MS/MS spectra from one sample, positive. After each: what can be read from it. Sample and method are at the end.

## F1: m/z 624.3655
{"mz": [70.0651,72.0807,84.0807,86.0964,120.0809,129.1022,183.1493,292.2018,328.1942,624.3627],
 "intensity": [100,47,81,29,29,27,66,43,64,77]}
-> Low-mass fragments fit 129.1022 C6H13N2O+, 120.0809 C8H10N+, 86.0964 C5H12N+, 84.0807 C5H10N+, 72.0807 C4H10N+, 70.0651 C4H8N+. Possible markers: 120.0809 (phenylalanine immonium), 86.0964 (leucine or isoleucine immonium), 84.0807 (lysine or pipecolate immonium). Formula: undetermined. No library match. Observed at 4.0 min.

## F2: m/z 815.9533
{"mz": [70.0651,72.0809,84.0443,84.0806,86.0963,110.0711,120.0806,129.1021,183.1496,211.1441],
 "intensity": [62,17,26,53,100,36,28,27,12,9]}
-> Low-mass fragments fit 129.1021 C6H13N2O+, 120.0806 C8H10N+, 110.0711 C5H8N3+, 86.0963 C5H12N+, 84.0806 C5H10N+, 84.0443 C4H6NO+, 72.0809 C4H10N+, 70.0651 C4H8N+. Possible markers: 120.0806 (phenylalanine immonium), 110.0711 (histidine immonium), 86.0963 (leucine or isoleucine immonium). Formula: undetermined. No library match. Observed at 4.4 min.

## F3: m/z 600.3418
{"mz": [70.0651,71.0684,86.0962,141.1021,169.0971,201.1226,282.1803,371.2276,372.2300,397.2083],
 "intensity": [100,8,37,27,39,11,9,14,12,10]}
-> C27H47N6O9+; most likely C27H46N6O9 as [M+H]+. No structure assigned. Likely class: Polypeptides. The selected precursor is its M+1 isotope peak. Observed at 4.2 min.

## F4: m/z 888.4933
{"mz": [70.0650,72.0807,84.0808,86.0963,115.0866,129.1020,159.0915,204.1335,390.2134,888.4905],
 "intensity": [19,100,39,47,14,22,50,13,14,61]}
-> Best ion formula, uncertain: C41H66N11O11+. Observed at 4.0 min.
Peaks: 70.0650: C4H8N+; 72.0807: C4H10N+; 84.0808: C5H10N+; 86.0963: C5H12N+; 115.0866: C5H11N2O+; 129.1020: C6H13N2O+; 159.0915: C10H11N2+; 204.1335: C8H18N3O3+; 888.4905: C41H66N11O11+ (precursor)

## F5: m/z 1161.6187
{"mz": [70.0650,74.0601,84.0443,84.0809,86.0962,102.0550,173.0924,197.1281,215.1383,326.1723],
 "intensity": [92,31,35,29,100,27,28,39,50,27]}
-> Best ion formula, uncertain: C50H89N12O17S+. Observed at 3.9 min.
Peaks: 70.0650: C4H8N+; 74.0601: C3H8NO+; 84.0443: C4H6NO+; 84.0809: C5H10N+; 86.0962: C5H12N+; 102.0550: C4H8NO2+; 173.0924: C7H13N2O3+; 215.1383: C10H19N2O3+

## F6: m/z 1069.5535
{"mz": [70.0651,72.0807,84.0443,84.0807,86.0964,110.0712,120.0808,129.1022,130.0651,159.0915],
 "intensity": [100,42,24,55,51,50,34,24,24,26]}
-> Low-mass fragments fit 159.0915 C10H11N2+, 130.0651 C9H8N+, 129.1022 C6H13N2O+, 120.0808 C8H10N+, 110.0712 C5H8N3+, 86.0964 C5H12N+, 84.0807 C5H10N+, 84.0443 C4H6NO+, 72.0807 C4H10N+, 70.0651 C4H8N+. Possible markers: 159.0915 (tryptophan immonium), 130.0651 (indole methylene), 120.0808 (phenylalanine immonium). Formula: undetermined. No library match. Observed at 4.8 min.

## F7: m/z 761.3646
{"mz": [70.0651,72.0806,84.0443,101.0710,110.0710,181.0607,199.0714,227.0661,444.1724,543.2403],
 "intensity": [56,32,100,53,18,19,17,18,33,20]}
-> Best ion formula, uncertain: C31H53N8O14+. Observed at 4.0 min.
Peaks: 70.0651: C4H8N+; 72.0806: C4H10N+; 84.0443: C4H6NO+; 101.0710: C4H9N2O+; 110.0710: C5H8N3+; 181.0607: C8H9N2O3+; 199.0714: C8H11N2O4+; 227.0661: C9H11N2O5+

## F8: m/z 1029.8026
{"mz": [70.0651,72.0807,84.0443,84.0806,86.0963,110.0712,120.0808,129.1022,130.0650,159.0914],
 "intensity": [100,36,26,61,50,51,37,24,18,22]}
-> Low-mass fragments fit 159.0914 C10H11N2+, 130.0650 C9H8N+, 129.1022 C6H13N2O+, 120.0808 C8H10N+, 110.0712 C5H8N3+, 86.0963 C5H12N+, 84.0806 C5H10N+, 84.0443 C4H6NO+, 72.0807 C4H10N+, 70.0651 C4H8N+. Possible markers: 159.0914 (tryptophan immonium), 130.0650 (indole methylene), 120.0808 (phenylalanine immonium). Formula: undetermined. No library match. Observed at 4.8 min.

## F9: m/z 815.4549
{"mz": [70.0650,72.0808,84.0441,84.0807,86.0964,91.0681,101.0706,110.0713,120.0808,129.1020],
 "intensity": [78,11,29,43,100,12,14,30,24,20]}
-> Low-mass fragments fit 129.1020 C6H13N2O+, 120.0808 C8H10N+, 110.0713 C5H8N3+, 101.0706 C4H9N2O+, 86.0964 C5H12N+, 84.0807 C5H10N+, 84.0441 C4H6NO+, 72.0808 C4H10N+, 70.0650 C4H8N+. Possible markers: 120.0808 (phenylalanine immonium), 110.0713 (histidine immonium), 86.0964 (leucine or isoleucine immonium). Formula: undetermined. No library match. Observed at 4.5 min.

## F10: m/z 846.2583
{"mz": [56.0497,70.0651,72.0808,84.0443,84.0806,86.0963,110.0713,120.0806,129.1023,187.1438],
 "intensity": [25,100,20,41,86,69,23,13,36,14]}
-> Low-mass fragments fit 129.1023 C6H13N2O+, 120.0806 C8H10N+, 110.0713 C5H8N3+, 86.0963 C5H12N+, 84.0806 C5H10N+, 84.0443 C4H6NO+, 72.0808 C4H10N+, 70.0651 C4H8N+, 56.0497 C3H6N+. Possible markers: 110.0713 (histidine immonium), 86.0963 (leucine or isoleucine immonium), 84.0806 (lysine or pipecolate immonium). Formula: undetermined. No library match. Observed at 4.6 min.

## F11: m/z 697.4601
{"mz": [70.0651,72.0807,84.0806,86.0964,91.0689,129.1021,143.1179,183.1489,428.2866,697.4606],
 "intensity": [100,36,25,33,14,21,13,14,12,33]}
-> Low-mass fragments fit 143.1179 C7H15N2O+, 129.1021 C6H13N2O+, 86.0964 C5H12N+, 84.0806 C5H10N+, 72.0807 C4H10N+, 70.0651 C4H8N+. Possible markers: 86.0964 (leucine or isoleucine immonium), 84.0806 (lysine or pipecolate immonium), 70.0651 (proline immonium). Formula: undetermined. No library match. Observed at 3.9 min.

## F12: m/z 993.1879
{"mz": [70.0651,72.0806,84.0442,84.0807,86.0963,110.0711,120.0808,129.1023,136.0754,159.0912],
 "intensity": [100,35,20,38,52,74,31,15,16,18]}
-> Low-mass fragments fit 159.0912 C10H11N2+, 136.0754 C8H10NO+, 129.1023 C6H13N2O+, 120.0808 C8H10N+, 110.0711 C5H8N3+, 86.0963 C5H12N+, 84.0807 C5H10N+, 84.0442 C4H6NO+, 72.0806 C4H10N+, 70.0651 C4H8N+. Possible markers: 159.0912 (tryptophan immonium), 136.0754 (tyrosine immonium), 120.0808 (phenylalanine immonium). Formula: undetermined. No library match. Observed at 4.8 min.

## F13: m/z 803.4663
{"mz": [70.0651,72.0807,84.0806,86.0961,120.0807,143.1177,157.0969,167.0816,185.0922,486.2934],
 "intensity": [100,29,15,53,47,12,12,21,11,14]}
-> Low-mass fragments fit 167.0816 C8H11N2O2+, 157.0969 C7H13N2O2+, 143.1177 C7H15N2O+, 120.0807 C8H10N+, 86.0961 C5H12N+, 84.0806 C5H10N+, 72.0807 C4H10N+, 70.0651 C4H8N+. Possible markers: 120.0807 (phenylalanine immonium), 86.0961 (leucine or isoleucine immonium), 84.0806 (lysine or pipecolate immonium). Formula: undetermined. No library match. Observed at 4.8 min.

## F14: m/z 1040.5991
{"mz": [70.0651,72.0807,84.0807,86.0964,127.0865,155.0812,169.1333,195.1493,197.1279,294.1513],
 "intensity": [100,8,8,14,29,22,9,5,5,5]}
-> Low-mass fragments fit 169.1333 C9H17N2O+, 155.0812 C7H11N2O2+, 127.0865 C6H11N2O+, 86.0964 C5H12N+, 84.0807 C5H10N+, 72.0807 C4H10N+, 70.0651 C4H8N+. Possible markers: 70.0651 (proline immonium). Formula: undetermined. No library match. Observed at 4.0 min.

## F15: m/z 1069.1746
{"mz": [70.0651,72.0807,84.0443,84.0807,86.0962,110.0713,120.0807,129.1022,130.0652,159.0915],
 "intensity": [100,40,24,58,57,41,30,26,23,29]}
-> Low-mass fragments fit 159.0915 C10H11N2+, 130.0652 C9H8N+, 129.1022 C6H13N2O+, 120.0807 C8H10N+, 110.0713 C5H8N3+, 86.0962 C5H12N+, 84.0807 C5H10N+, 84.0443 C4H6NO+, 72.0807 C4H10N+, 70.0651 C4H8N+. Possible markers: 159.0915 (tryptophan immonium), 130.0652 (indole methylene), 120.0807 (phenylalanine immonium). Formula: undetermined. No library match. Observed at 4.8 min.

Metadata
Source: Mus musculus
MS platform: Q Exactive
Preparation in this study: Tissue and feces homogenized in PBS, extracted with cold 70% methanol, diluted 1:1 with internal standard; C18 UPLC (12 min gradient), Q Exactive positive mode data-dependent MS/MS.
This injection: material: ileum; genotype: wild type; extract: 70% methanol
Data set: BAAT knockout mouse metabolome
